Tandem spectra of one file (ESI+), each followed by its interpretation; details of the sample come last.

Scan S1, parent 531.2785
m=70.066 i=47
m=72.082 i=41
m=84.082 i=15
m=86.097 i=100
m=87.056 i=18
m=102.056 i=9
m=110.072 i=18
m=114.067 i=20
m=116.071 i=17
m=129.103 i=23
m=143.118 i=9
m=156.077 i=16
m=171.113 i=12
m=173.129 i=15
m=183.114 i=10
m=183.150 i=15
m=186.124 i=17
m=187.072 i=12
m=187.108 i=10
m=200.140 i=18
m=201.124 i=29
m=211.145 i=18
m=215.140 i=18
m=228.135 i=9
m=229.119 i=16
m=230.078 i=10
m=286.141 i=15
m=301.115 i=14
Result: Ion formula probably C22H39N6O9+. This ion alone may not settle the call. tR 580 s.
Annotated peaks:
70.066: C4H8N+
72.082: C4H10N+
84.082: C5H10N+
86.097: C5H12N+
87.056: C3H7N2O+
102.056: C4H8NO2+
110.072: C5H8N3+
114.067: C4H8N3O+
116.071: C5H10NO2+
129.103: C6H13N2O+
143.118: C7H15N2O+
156.077: C6H10N3O2+
171.113: C8H15N2O2+
173.129: C8H17N2O2+
183.114: C9H15N2O2+
183.150: C10H19N2O+
186.124: C8H16N3O2+
187.072: C7H11N2O4+
187.108: C8H15N2O3+
200.140: C9H18N3O2+
201.124: C9H17N2O3+
211.145: C11H19N2O2+
215.140: C10H19N2O3+
228.135: C10H18N3O3+
229.119: C10H17N2O4+
230.078: C8H12N3O5+
286.141: C12H20N3O5+
301.115: C11H17N4O6+

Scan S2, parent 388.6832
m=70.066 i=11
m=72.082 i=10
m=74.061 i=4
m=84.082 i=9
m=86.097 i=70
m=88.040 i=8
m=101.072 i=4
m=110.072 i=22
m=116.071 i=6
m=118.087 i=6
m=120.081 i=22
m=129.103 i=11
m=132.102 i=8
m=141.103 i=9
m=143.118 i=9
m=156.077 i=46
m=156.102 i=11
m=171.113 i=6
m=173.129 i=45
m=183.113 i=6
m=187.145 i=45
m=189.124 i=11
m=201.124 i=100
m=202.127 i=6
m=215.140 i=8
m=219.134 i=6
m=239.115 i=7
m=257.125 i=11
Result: Small ions: 156.077 C6H10N3O2+, 120.081 C8H10N+, 118.087 C5H12NO2+, 116.071 C5H10NO2+, 110.072 C5H8N3+, 88.040 C3H6NO2+, 86.097 C5H12N+, 84.082 C5H10N+, 72.082 C4H10N+, 70.066 C4H8N+. Commonly read as 120.081 (phenylalanine immonium), 110.072 (histidine immonium), 86.097 (leucine or isoleucine immonium), though other structures fit. Formula: undetermined. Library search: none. tR 582 s.

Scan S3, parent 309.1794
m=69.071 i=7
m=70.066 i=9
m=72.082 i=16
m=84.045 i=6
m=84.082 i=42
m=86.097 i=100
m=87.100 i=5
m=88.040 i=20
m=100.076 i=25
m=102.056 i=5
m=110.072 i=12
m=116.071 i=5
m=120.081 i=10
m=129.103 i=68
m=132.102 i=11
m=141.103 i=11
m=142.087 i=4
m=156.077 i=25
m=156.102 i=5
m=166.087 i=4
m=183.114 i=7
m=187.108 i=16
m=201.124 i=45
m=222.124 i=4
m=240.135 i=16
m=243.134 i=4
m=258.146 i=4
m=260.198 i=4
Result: Small ions: 120.081 C8H10N+, 116.071 C5H10NO2+, 110.072 C5H8N3+, 102.056 C4H8NO2+, 100.076 C5H10NO+, 88.040 C3H6NO2+, 86.097 C5H12N+, 84.082 C5H10N+, 84.045 C4H6NO+, 72.082 C4H10N+, 70.066 C4H8N+, 69.071 C5H9+. Commonly read as 86.097 (leucine or isoleucine immonium), 84.082 (lysine or pipecolate immonium), though other structures fit. Formula: undetermined. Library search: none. tR 578 s.

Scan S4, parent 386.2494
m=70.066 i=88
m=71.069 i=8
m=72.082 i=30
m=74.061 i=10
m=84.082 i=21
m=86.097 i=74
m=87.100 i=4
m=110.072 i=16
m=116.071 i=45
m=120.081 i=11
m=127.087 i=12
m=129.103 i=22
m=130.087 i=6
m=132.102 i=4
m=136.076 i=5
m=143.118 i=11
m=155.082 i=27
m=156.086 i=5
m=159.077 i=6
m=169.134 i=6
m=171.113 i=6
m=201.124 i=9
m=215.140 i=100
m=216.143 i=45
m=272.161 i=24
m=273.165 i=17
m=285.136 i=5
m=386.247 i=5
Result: Likely formula C18H32N4O5 ([M+H]+, ion C18H33N4O5+). Class: Polypeptides. The selected precursor is its M+1 isotope peak. tR 580 s.

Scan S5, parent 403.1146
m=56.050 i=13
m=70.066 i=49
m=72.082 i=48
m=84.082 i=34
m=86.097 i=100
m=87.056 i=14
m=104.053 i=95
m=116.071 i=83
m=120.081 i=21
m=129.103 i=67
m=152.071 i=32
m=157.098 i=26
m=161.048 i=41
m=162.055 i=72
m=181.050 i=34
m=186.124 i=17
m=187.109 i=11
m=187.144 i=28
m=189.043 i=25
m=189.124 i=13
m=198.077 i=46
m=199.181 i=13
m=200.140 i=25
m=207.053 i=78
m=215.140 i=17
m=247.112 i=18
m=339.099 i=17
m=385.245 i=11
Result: Losses from the precursor: CH2O2 + H2O to 339.099. Small ions: 120.081 C8H10N+, 116.071 C5H10NO2+, 87.056 C3H7N2O+, 86.097 C5H12N+, 84.082 C5H10N+, 72.082 C4H10N+, 70.066 C4H8N+, 56.050 C3H6N+. Commonly read as 120.081 (phenylalanine immonium), 86.097 (leucine or isoleucine immonium), 84.082 (lysine or pipecolate immonium), though other structures fit. Formula: undetermined. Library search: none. tR 577 s.

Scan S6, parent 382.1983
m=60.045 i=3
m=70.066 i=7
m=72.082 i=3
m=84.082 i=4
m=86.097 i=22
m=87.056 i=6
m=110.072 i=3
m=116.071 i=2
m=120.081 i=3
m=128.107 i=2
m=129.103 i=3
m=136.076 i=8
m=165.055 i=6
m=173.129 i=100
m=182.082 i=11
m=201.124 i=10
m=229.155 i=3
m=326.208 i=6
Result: Likely formula C18H27N3O6 ([M+H]+, ion C18H28N3O6+). Class: Polypeptides. tR 578 s.
Annotated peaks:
70.066: C4H8N+
86.097: C5H12N+
87.056: C3H7N2O+
136.076: C8H10NO+
165.055: C9H9O3+
173.129: C8H17N2O2+
182.082: C9H12NO3+
201.124: C9H17N2O3+
326.208: C16H28N3O4+ (loss of C2O2)
Ranked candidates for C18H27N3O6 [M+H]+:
Ser-Leu-Tyr, CC(C)CC(NC(=O)C(N)CO)C(=O)NC(Cc1ccc(O)cc1)C(=O)O (30%)
Ser-Ile-Tyr, CCC(C)C(NC(=O)C(N)CO)C(=O)NC(Cc1ccc(O)cc1)C(=O)O (12%)
not listed (58%)

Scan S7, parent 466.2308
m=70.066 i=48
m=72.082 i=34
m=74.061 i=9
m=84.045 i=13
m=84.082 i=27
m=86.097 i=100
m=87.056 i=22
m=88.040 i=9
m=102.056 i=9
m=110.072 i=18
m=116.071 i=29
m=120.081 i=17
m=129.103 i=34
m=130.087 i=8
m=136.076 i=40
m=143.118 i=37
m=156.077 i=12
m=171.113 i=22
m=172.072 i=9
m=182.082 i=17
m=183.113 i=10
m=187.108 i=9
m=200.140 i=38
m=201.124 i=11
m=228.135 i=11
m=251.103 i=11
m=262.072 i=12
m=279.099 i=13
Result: Ion formula probably C21H32N5O7+. tR 579 s.
Annotated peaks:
70.066: C4H8N+
72.082: C4H10N+
74.061: C3H8NO+
84.045: C4H6NO+
84.082: C5H10N+
86.097: C5H12N+
87.056: C3H7N2O+
88.040: C3H6NO2+
102.056: C4H8NO2+
110.072: C5H8N3+
116.071: C5H10NO2+
120.081: C8H10N+
129.103: C6H13N2O+
130.087: C6H12NO2+
136.076: C8H10NO+
143.118: C7H15N2O+
156.077: C6H10N3O2+
171.113: C8H15N2O2+
172.072: C6H10N3O3+
182.082: C9H12NO3+
183.113: C9H15N2O2+
187.108: C8H15N2O3+
200.140: C9H18N3O2+
201.124: C9H17N2O3+
228.135: C10H18N3O3+
251.103: C12H15N2O4+
262.072: C13H12NO5+
279.099: C13H15N2O5+

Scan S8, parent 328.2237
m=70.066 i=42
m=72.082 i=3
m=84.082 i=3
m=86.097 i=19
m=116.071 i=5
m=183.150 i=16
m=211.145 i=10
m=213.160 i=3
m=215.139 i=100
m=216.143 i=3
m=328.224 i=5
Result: Tentatively CCC(C)C(NC(=O)C1CCCN1C(=O)C(N)C(C)C)C(=O)O or a related isomer (C16H29N3O4, [M+H]+). tR 581 s.
Annotated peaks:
70.066: C4H8N+
86.097: C5H12N+
116.071: C5H10NO2+
183.150: C10H19N2O+
211.145: C11H19N2O2+
215.139: C10H19N2O3+
328.224: precursor
Ranked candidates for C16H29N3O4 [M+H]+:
Ile-Pro-Val, CCC(C)C(N)C(=O)N1CCCC1C(=O)NC(C(=O)O)C(C)C (28%)
Leu-Pro-Val, CC(C)CC(N)C(=O)N1CCCC1C(=O)NC(C(=O)O)C(C)C (10%)
CCC(C)C(NC(=O)C1CCCN1C(=O)C(N)C(C)C)C(=O)O (3%)
not listed (59%)

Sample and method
Sample origin: Mus musculus
MS platform: Q-Exactive
Study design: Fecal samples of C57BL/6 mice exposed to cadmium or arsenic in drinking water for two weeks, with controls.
Sample: method: nanoLC Q-Exactive positive DDA; material: feces; medium: drinking water; time: 2 weeks exposure; strain: C57BL/6
Dataset: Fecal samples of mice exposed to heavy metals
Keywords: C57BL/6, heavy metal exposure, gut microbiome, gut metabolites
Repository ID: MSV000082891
